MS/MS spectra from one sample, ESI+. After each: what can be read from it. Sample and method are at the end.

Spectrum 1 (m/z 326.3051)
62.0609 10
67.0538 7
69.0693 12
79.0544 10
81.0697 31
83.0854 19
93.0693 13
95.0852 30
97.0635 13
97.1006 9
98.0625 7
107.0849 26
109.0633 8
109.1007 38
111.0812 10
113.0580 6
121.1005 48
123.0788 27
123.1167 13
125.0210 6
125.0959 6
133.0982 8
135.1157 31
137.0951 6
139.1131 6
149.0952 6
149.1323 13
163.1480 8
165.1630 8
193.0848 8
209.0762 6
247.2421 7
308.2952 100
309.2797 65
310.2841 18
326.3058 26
Ion formula C20H40NO2+; adduct and structure open. Elutes at 5.8 min.
Fragment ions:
- 326.3058 C20H40NO2+ (precursor)
- 247.2421 C18H31+
- 165.1630 C12H21+
- 163.1480 C12H19+
- 149.1323 C11H17+
- 149.0952 C10H13O+
- 137.0951 C9H13O+
- 135.1157 C10H15+
- 125.0959 C8H13O+
- 123.1167 C9H15+
- 121.1005 C9H13+
- 109.1007 C8H13+
- 109.0633 C7H9O+
- 107.0849 C8H11+
- 97.1006 C7H13+
- 97.0635 C6H9O+
- 95.0852 C7H11+
- 93.0693 C7H9+
- 83.0854 C6H11+
- 81.0697 C6H9+
- 79.0544 C6H7+
- 69.0693 C5H9+
- 67.0538 C5H7+

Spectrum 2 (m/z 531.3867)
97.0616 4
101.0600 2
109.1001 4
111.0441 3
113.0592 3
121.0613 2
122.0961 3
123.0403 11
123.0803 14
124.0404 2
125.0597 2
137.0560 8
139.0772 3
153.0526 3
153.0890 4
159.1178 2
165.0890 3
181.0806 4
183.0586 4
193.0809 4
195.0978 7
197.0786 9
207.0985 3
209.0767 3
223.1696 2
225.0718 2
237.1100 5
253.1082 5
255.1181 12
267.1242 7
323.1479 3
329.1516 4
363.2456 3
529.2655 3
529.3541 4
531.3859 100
By mass alone: 125.0597 C7H9O2+, 122.0961 C8H12N+, 113.0592 C6H9O2+, 111.0441 C6H7O2+, 109.1001 C8H13+, 101.0600 C5H9O2+. Elutes at 5.8 min.

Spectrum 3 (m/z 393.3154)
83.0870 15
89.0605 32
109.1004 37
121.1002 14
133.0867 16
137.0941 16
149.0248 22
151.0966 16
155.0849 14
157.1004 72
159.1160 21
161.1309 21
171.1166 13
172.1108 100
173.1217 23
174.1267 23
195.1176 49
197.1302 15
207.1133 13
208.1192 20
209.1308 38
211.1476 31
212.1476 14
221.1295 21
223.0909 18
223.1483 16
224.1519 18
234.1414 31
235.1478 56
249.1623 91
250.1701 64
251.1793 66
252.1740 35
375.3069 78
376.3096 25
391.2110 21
By mass alone: 174.1267 C12H16N+, 172.1108 C12H14N+, 171.1166 C13H15+, 161.1309 C12H17+, 159.1160 C12H15+, 157.1004 C12H13+, 155.0849 C12H11+, 121.1002 C9H13+, 109.1004 C8H13+. Elutes at 5.8 min.

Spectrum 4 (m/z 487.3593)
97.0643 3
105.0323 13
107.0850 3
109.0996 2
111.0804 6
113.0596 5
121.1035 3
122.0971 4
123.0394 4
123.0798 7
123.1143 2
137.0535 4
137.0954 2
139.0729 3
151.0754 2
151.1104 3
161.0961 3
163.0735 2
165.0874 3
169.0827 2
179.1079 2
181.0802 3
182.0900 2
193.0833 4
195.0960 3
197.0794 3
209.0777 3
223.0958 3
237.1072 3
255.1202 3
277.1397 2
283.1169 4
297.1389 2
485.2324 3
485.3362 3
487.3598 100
By mass alone: 151.0754 C9H11O2+, 113.0596 C6H9O2+, 111.0804 C7H11O+, 107.0850 C8H11+. Elutes at 5.8 min.

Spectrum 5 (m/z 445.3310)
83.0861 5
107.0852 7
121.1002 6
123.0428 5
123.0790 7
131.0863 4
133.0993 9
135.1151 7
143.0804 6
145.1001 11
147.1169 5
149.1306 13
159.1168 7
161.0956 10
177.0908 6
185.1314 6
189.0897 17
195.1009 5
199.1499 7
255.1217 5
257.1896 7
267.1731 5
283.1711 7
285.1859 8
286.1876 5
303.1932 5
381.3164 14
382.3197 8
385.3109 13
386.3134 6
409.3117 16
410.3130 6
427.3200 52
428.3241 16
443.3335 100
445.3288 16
Tentative composition C28H45O4+. A better scan would help confirm this. Elutes at 5.8 min.

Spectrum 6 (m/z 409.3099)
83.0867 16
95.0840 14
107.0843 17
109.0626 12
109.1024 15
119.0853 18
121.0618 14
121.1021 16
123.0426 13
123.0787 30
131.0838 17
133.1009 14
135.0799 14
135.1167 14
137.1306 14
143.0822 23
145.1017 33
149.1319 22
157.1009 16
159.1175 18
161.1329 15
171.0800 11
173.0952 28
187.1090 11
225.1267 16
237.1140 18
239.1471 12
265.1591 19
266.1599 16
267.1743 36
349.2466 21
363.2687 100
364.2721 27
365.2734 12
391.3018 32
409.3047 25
Tentative composition C28H41O2+. Elutes at 5.8 min.

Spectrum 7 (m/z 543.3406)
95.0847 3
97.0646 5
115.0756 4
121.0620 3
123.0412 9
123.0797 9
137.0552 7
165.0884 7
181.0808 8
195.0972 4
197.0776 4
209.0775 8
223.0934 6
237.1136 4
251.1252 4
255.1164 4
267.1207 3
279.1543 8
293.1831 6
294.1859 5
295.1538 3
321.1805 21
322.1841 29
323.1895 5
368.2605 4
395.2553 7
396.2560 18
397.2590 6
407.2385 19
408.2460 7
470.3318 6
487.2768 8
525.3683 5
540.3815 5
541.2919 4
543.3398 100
Mass differences fit C4H8 to 487.2768. By mass alone: 115.0756 C6H11O2+, 97.0646 C6H9O+, 95.0847 C7H11+. Elutes at 5.9 min.

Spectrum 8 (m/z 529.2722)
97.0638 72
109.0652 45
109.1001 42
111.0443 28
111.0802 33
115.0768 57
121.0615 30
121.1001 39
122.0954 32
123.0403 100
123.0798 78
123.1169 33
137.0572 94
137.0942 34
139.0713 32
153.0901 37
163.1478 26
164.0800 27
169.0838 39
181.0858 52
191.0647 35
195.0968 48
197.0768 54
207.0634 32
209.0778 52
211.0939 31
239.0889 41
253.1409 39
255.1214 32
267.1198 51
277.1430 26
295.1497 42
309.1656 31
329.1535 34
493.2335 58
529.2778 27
By mass alone: 163.1478 C12H19+, 123.1169 C9H15+, 122.0954 C8H12N+, 121.1001 C9H13+, 111.0802 C7H11O+, 111.0443 C6H7O2+, 109.1001 C8H13+. Elutes at 5.9 min.

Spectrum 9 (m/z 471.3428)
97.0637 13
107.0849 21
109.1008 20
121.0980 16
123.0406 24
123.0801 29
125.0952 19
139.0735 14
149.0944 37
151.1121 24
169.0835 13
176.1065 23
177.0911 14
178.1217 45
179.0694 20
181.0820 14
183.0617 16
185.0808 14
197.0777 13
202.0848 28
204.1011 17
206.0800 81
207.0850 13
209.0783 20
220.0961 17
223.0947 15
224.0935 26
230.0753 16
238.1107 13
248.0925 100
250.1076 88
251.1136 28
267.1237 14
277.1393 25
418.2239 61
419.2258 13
Tentative composition C25H47N2O6+. Another ion of the same compound would help confirm this. Elutes at 5.9 min.
Fragment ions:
- 277.1393 C11H21N2O6+
- 250.1076 C13H16NO4+
- 223.0947 C12H15O4+
- 220.0961 C12H14NO3+
- 206.0800 C11H12NO3+
- 204.1011 C12H14NO2+
- 202.0848 C12H12NO2+
- 185.0808 C9H13O4+
- 181.0820 C5H13N2O5+
- 179.0694 C10H11O3+
- 178.1217 C11H16NO+
- 177.0911 C11H13O2+
- 176.1065 C11H14NO+
- 149.0944 C10H13O+
- 125.0952 C8H13O+
- 109.1008 C8H13+
- 107.0849 C8H11+
- 97.0637 C6H9O+

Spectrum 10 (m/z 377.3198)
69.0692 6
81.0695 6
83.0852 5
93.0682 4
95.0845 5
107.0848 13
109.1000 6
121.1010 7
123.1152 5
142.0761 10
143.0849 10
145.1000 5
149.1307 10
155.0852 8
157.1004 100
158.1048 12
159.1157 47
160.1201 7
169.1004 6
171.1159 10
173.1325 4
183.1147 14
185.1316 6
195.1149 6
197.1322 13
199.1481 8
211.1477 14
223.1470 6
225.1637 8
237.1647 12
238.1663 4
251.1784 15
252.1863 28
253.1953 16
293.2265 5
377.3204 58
Tentative composition C28H41+. Elutes at 5.9 min.
Fragment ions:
- 377.3204 C28H41+ (precursor)
- 293.2265 C22H29+
- 253.1953 C19H25+
- 252.1863 C19H24+•
- 251.1784 C19H23+
- 225.1637 C17H21+
- 223.1470 C17H19+
- 211.1477 C16H19+
- 199.1481 C15H19+
- 197.1322 C15H17+
- 185.1316 C14H17+
- 173.1325 C13H17+
- 171.1159 C13H15+
- 169.1004 C13H13+
- 159.1157 C12H15+
- 157.1004 C12H13+
- 155.0852 C12H11+
- 145.1000 C11H13+
- 143.0849 C11H11+
- 142.0761 C11H10+•
- 121.1010 C9H13+
- 109.1000 C8H13+
- 107.0848 C8H11+
- 95.0845 C7H11+
- 83.0852 C6H11+
- 81.0695 C6H9+
- 69.0692 C5H9+

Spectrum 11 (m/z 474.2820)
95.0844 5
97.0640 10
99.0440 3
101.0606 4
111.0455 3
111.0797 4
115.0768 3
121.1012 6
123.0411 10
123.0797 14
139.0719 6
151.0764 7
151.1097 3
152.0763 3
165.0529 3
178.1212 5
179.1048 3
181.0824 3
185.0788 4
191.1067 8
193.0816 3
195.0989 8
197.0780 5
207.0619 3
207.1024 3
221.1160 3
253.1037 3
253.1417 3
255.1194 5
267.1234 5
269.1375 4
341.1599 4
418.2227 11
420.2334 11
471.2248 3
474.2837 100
By mass alone: 121.1012 C9H13+, 99.0440 C5H7O2+, 95.0844 C7H11+. Elutes at 5.9 min.

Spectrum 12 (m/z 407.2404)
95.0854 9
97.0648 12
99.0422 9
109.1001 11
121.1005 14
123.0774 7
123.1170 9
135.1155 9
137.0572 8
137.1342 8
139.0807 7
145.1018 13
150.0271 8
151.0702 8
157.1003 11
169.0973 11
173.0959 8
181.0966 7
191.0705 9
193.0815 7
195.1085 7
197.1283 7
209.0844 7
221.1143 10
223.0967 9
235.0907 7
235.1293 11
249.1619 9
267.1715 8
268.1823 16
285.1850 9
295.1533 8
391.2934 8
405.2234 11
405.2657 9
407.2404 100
Tentative composition C21H36NaO6+. A better scan would help confirm this. Elutes at 6.0 min.
Fragment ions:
- 407.2404 C21H36NaO6+ (precursor)
- 295.1533 C16H23O5+
- 285.1850 C19H25O2+
- 268.1823 C19H24O+•
- 249.1619 C19H21+
- 235.1293 C12H20NaO3+
- 221.1143 C11H18NaO3+
- 173.0959 C12H13O+
- 157.1003 C12H13+
- 137.0572 C6H10NaO2+
- 135.1155 C10H15+
- 123.1170 C9H15+
- 121.1005 C9H13+
- 109.1001 C8H13+
- 99.0422 C3H8NaO2+
- 97.0648 C6H9O+
- 95.0854 C7H11+

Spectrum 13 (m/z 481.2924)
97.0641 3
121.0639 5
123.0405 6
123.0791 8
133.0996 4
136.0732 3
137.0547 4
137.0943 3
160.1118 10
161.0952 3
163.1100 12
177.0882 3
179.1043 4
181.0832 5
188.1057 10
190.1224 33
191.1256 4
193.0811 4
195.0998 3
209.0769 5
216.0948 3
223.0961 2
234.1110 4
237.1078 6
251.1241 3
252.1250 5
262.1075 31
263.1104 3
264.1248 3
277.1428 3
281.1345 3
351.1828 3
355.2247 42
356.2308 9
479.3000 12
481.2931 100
Tentative composition C28H42NaO5+. A better scan would help confirm this. Elutes at 6.0 min.

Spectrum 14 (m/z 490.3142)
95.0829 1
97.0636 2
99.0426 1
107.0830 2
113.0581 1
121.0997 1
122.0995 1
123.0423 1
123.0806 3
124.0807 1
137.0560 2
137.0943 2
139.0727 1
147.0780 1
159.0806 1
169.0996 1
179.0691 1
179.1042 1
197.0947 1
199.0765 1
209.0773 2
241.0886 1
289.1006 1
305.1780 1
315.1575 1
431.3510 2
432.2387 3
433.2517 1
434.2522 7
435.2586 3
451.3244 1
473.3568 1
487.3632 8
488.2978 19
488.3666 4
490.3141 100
By mass alone: 169.0996 C13H13+. Elutes at 6.0 min.

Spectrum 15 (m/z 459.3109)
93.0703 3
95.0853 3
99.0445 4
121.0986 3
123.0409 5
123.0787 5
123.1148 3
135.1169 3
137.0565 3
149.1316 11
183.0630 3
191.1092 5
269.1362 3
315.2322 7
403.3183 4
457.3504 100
Tentative composition C28H43O5+. A better scan would help confirm this. Much of the strong signal is not assigned to this ion. Elutes at 6.0 min.

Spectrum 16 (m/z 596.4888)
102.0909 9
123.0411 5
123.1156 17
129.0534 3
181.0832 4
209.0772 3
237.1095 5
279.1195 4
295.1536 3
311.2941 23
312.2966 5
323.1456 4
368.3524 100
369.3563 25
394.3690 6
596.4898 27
Ion formula C35H66NO6+; adduct and structure open. A better scan would help confirm this. Elutes at 6.0 min.
Fragment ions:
- 596.4898 C35H66NO6+ (precursor)
- 368.3524 C23H46NO2+
- 311.2941 C20H39O2+
- 123.1156 C9H15+
- 102.0909 C5H12NO+

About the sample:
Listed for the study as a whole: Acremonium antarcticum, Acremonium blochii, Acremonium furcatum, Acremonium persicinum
Acquired on: impact HD
Preparation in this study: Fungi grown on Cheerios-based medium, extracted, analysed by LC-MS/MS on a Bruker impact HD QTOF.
Method: LC-MS/MS, Bruker impact HD
Medium: Cheerios-based medium
Dataset: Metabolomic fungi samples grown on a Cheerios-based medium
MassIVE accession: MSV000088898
